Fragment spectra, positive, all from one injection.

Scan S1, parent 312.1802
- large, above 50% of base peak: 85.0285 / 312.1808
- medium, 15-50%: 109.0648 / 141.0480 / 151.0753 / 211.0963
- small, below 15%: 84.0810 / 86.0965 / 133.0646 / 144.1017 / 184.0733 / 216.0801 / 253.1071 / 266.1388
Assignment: Tentative composition C16H26NO5+. Estimated probability 0.60. tR 135 s.
Annotated peaks: m/z 312.1808 C16H26NO5+ (precursor); m/z 266.1388 C14H20NO4+; m/z 253.1071 C13H17O5+; m/z 211.0963 C11H15O4+; m/z 151.0753 C9H11O2+; m/z 144.1017 C7H14NO2+; m/z 133.0646 C9H9O+; m/z 109.0648 C7H9O+; m/z 86.0965 C5H12N+; m/z 85.0285 C4H5O2+; m/z 84.0810 C5H10N+

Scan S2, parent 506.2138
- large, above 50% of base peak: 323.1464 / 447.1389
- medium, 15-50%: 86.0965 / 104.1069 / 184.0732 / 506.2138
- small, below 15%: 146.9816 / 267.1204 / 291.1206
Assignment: Tentative composition C20H38NNaO10P+. Class: Glycerophospholipids. Estimated probability 0.57. tR 141 s.
Annotated peaks: m/z 506.2138 C20H38NNaO10P+ (precursor); m/z 447.1389 C17H29NaO10P+; m/z 323.1464 C15H24NaO6+; m/z 267.1204 C12H20NaO5+; m/z 146.9816 C2H5NaO4P+; m/z 104.1069 C5H14NO+; m/z 86.0965 C5H12N+

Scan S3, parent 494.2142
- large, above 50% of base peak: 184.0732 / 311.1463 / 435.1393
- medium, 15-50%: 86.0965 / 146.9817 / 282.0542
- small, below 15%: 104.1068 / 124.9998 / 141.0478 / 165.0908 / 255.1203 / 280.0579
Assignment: Losses from the precursor: C3H9N to 435.1393. Low-mass fragments fit 104.1068 C5H14NO+, 86.0965 C5H12N+. Formula: undetermined. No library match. tR 129 s.

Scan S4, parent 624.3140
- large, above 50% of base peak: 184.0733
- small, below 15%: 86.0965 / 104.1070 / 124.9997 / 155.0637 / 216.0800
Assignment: Tentative composition C28H51NO12P+. Estimated probability 0.67. tR 156 s.
Annotated peaks: m/z 216.0800 C16H10N+; m/z 124.9997 C2H6O4P+; m/z 104.1070 C5H14NO+; m/z 86.0965 C5H12N+

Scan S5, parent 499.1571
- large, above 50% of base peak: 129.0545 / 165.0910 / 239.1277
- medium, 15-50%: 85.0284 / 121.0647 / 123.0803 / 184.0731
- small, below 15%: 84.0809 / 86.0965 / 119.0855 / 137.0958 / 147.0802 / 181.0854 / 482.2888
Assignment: Low-mass fragments fit 119.0855 C9H11+, 86.0965 C5H12N+, 85.0284 C4H5O2+, 84.0809 C5H10N+. Formula: undetermined. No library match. tR 132 s.

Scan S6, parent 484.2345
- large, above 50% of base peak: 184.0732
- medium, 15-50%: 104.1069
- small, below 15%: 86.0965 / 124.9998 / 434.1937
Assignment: C20H39NO10P+; most likely C20H38NO10P as [M+H]+. No structure assigned. Class: Glycerophospholipids. Estimated probability 0.95. tR 142 s.
Annotated peaks: m/z 434.1937 C19H33NO8P+; m/z 124.9998 C2H6O4P+; m/z 104.1069 C5H14NO+; m/z 86.0965 C5H12N+
Possible structures for C20H38NO10P [M+H]+ (probability): CCCCCC(=O)OCC(COP(=O)([O-])OCC[N+](C)(C)C)OC(=O)CCCCC(=O)O (in silico) 4%; CCCCCCC(=O)OCC(COP(=O)([O-])OCC[N+](C)(C)C)OC(=O)CCCC(=O)O (in silico) 4%; CCCCCC(=O)OC(COC(=O)CCCCC(=O)O)COP(=O)([O-])OCC[N+](C)(C)C (in silico) 3%; something else 89%

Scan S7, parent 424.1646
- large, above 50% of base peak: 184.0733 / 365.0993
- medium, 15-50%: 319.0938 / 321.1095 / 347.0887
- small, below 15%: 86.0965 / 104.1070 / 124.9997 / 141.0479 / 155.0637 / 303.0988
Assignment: Low-mass fragments fit 104.1070 C5H14NO+, 86.0965 C5H12N+. Formula: undetermined. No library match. tR 157 s.

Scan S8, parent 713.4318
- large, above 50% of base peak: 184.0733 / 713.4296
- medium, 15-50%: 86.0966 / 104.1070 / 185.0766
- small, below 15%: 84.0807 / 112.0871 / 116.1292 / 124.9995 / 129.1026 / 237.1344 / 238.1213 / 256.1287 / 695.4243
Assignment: Low-mass fragments fit 129.1026 C6H13N2O+, 104.1070 C5H14NO+, 86.0966 C5H12N+. Formula: undetermined. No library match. tR 141 s.

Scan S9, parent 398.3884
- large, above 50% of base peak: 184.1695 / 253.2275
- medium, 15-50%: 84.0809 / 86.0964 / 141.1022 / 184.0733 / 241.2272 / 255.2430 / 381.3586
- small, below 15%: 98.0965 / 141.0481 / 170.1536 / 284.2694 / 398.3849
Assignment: Low-mass fragments fit 98.0965 C6H12N+, 86.0964 C5H12N+, 84.0809 C5H10N+. Formula: undetermined. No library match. tR 149 s.

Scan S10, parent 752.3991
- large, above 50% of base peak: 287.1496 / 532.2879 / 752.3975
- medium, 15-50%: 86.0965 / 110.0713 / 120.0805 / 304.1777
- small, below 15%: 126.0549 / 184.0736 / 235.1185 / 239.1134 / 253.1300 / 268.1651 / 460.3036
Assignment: Low-mass fragments fit 120.0805 C8H10N+, 86.0965 C5H12N+. Formula: undetermined. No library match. tR 135 s.

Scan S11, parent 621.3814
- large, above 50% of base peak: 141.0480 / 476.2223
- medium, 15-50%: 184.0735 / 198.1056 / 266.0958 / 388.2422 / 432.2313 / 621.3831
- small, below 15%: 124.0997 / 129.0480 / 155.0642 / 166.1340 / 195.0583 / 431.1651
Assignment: Formula: undetermined. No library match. tR 149 s.

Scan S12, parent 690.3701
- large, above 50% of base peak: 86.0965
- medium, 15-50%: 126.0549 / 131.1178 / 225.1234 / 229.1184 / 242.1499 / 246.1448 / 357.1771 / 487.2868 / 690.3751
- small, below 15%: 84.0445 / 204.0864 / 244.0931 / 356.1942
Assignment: Low-mass fragments fit 86.0965 C5H12N+, 84.0445 C4H6NO+. Formula: undetermined. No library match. tR 132 s.

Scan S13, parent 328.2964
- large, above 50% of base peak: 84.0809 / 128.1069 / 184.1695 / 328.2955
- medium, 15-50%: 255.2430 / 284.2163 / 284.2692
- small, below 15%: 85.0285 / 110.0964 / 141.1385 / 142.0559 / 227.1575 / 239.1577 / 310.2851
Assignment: C18H38N3O2+; most likely C18H37N3O2 as [M+H]+. No structure assigned. Estimated probability 0.86. tR 154 s.
Annotated peaks: m/z 328.2955 C18H38N3O2+ (precursor); m/z 310.2851 C18H36N3O+; m/z 284.2692 C16H34N3O+; m/z 255.2430 C15H31N2O+; m/z 184.1695 C11H22NO+; m/z 141.1385 C8H17N2+; m/z 128.1069 C7H14NO+; m/z 110.0964 C7H12N+; m/z 85.0285 C4H5O2+; m/z 84.0809 C5H10N+

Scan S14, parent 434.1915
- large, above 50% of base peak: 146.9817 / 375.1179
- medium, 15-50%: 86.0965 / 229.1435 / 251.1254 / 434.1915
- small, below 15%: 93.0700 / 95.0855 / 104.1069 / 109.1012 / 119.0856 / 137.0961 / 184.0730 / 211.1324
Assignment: Tentatively the lipid LPC 9:1;O (C17H34NO8P, [M+Na]+). Estimated probability 0.62. tR 133 s.
Annotated peaks: m/z 434.1915 C17H34NNaO8P+ (precursor); m/z 375.1179 C14H25NaO8P+; m/z 251.1254 C12H20NaO4+; m/z 229.1435 C12H21O4+; m/z 211.1324 C12H19O3+; m/z 146.9817 C2H5NaO4P+; m/z 137.0961 C9H13O+; m/z 119.0856 C9H11+; m/z 109.1012 C8H13+; m/z 104.1069 C5H14NO+; m/z 95.0855 C7H11+; m/z 93.0700 C7H9+; m/z 86.0965 C5H12N+

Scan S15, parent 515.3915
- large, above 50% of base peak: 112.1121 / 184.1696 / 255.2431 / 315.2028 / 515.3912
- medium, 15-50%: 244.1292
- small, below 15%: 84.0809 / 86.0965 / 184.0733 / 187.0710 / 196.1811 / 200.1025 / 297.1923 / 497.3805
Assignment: Low-mass fragments fit 112.1121 C7H14N+, 84.0809 C5H10N+. Formula: undetermined. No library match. tR 150 s.

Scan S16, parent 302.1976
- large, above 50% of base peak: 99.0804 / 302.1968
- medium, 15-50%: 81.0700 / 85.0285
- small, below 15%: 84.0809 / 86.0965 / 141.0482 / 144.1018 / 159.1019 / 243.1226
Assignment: Tentative composition C15H28NO5+. Estimated probability 0.87. tR 143 s.
Annotated peaks: m/z 302.1968 C15H28NO5+ (precursor); m/z 243.1226 C12H19O5+; m/z 159.1019 C8H15O3+; m/z 144.1018 C7H14NO2+; m/z 99.0804 C6H11O+; m/z 86.0965 C5H12N+; m/z 85.0285 C4H5O2+; m/z 84.0809 C5H10N+; m/z 81.0700 C6H9+

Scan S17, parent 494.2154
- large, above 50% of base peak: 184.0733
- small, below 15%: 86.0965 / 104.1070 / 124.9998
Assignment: Low-mass fragments fit 104.1070 C5H14NO+, 86.0965 C5H12N+. Tentative formulas, best first: C26H33NNaO7+ (78% of fragment height). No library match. tR 155 s.

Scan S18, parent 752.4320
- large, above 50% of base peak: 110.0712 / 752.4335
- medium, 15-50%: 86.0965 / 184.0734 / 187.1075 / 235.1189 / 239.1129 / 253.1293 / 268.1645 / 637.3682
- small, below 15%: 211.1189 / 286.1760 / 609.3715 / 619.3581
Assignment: Low-mass fragments fit 86.0965 C5H12N+. Formula: undetermined. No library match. tR 138 s.

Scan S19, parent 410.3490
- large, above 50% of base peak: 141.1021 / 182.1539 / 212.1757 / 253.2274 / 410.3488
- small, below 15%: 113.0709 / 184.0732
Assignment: Tentative formulas, best first: C22H44N5O2+ (97% of fragment height). The first would be C22H43N5O2 as [M+H]+. Assuming C22H44N5O2+: fragment formulas: 253.2274 C15H29N2O+, 212.1757 C11H22N3O+, 182.1539 C11H20NO+, 141.1021 C7H13N2O+, 113.0709 C5H9N2O+. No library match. tR 151 s.

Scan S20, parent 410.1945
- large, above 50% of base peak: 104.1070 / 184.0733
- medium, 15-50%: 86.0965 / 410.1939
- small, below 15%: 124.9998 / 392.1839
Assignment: Tentatively the lipid LPC 9:1;O2 (C17H34NO9P, [M+H-H2O]+). Estimated probability 0.57. tR 132 s.
Annotated peaks: m/z 410.1939 C17H33NO8P+ (precursor); m/z 392.1839 C17H31NO7P+; m/z 124.9998 C2H6O4P+; m/z 104.1070 C5H14NO+; m/z 86.0965 C5H12N+

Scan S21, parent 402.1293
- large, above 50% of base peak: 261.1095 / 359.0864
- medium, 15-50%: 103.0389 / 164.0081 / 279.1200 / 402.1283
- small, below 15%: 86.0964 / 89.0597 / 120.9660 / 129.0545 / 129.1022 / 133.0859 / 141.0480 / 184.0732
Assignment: Tentative formulas, best first: C19H20N3O7+ (91% of fragment height). The first would be C19H19N3O7 as [M+H]+. Assuming C19H20N3O7+: assigned ions: 359.0864 C17H15N2O7+, 133.0859 C6H13O3+, 129.1022 C6H13N2O+, 129.0545 C6H9O3+, 103.0389 C4H7O3+, 89.0597 C4H9O2+, 86.0964 C5H12N+. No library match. tR 142 s.

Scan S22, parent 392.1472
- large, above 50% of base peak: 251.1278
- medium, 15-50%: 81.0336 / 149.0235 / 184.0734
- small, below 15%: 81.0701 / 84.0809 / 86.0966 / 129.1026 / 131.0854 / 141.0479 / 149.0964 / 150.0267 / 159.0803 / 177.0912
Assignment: Losses from the precursor: C2H8NO4P to 251.1278. Low-mass fragments fit 149.0964 C10H13O+, 131.0854 C10H11+, 129.1026 C6H13N2O+, 86.0966 C5H12N+, 84.0809 C5H10N+, 81.0701 C6H9+. Formula: undetermined. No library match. tR 138 s.

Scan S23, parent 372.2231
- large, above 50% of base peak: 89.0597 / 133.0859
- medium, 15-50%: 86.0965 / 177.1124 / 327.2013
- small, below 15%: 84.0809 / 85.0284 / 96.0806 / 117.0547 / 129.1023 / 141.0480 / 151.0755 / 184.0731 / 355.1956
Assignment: Ion formula C15H34NO9+; adduct and structure open. Class: Carboxylic acids and derivatives. A better scan would help confirm this. Estimated probability 0.95. tR 148 s.
Annotated peaks: m/z 355.1956 C15H31O9+; m/z 327.2013 C14H31O8+; m/z 177.1124 C8H17O4+; m/z 151.0755 C9H11O2+; m/z 133.0859 C6H13O3+; m/z 117.0547 C5H9O3+; m/z 89.0597 C4H9O2+; m/z 85.0284 C4H5O2+

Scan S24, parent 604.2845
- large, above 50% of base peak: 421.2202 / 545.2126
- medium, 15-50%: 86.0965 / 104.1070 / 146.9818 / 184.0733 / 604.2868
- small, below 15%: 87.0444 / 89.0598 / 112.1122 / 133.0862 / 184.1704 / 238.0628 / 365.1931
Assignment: Losses from the precursor: C3H9N to 545.2126. Low-mass fragments fit 133.0862 C6H13O3+, 112.1122 C7H14N+, 104.1070 C5H14NO+, 89.0598 C4H9O2+, 86.0965 C5H12N+. Formula: undetermined. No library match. tR 156 s.

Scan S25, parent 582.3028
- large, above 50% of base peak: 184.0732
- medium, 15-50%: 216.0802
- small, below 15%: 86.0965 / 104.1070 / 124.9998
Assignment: Low-mass fragments fit 104.1070 C5H14NO+, 86.0965 C5H12N+. Formula: undetermined. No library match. tR 154 s.

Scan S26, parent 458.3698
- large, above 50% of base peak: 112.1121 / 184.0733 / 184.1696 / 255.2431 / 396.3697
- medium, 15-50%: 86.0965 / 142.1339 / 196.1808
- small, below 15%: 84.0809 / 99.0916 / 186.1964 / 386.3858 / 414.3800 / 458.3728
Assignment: Low-mass fragments fit 112.1121 C7H14N+, 99.0916 C5H11N2+, 86.0965 C5H12N+, 84.0809 C5H10N+. Formula: undetermined. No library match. tR 144 s.

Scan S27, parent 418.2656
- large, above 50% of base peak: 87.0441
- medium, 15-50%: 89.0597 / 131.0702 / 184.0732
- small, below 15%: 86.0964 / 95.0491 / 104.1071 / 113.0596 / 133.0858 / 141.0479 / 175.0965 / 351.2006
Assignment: [M+NH4]+ of C17H36O10; a weak lead is COC(O)COCCOCCOCCOCCOCCOCCOCCO or something close to it. Estimated probability 0.50. tR 143 s.
Annotated peaks: m/z 351.2006 C16H31O8+; m/z 175.0965 C8H15O4+; m/z 133.0858 C6H13O3+; m/z 131.0702 C6H11O3+; m/z 113.0596 C6H9O2+; m/z 95.0491 C6H7O+; m/z 89.0597 C4H9O2+; m/z 87.0441 C4H7O2+
Possible structures for C17H36O10 [M+NH4]+ (probability): COC(O)COCCOCCOCCOCCOCCOCCOCCO 17%; something else 83%

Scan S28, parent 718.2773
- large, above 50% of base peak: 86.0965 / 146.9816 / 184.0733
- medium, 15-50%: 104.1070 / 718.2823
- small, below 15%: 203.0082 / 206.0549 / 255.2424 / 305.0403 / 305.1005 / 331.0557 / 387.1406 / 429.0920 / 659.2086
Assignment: Low-mass fragments fit 104.1070 C5H14NO+, 86.0965 C5H12N+. Formula: undetermined. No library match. tR 156 s.

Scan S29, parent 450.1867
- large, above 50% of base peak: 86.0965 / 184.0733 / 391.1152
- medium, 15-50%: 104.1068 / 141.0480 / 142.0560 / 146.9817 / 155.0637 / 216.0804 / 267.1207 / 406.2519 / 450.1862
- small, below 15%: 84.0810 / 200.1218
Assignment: Tentative composition C17H34NNaO9P+. Class: Glycerophospholipids. Estimated probability 0.75. tR 147 s.
Annotated peaks: m/z 450.1862 C17H34NNaO9P+ (precursor); m/z 267.1207 C12H20NaO5+; m/z 216.0804 C16H10N+; m/z 146.9817 C2H5NaO4P+; m/z 104.1068 C5H14NO+; m/z 86.0965 C5H12N+; m/z 84.0810 C5H10N+

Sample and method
Sample origin: Tunicata
Instrument: 6545 Q-TOF LC/MS
Preparation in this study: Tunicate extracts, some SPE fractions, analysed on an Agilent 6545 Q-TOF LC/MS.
Material: tunicate
Method: Agilent 6545 Q-TOF LC/MS
Data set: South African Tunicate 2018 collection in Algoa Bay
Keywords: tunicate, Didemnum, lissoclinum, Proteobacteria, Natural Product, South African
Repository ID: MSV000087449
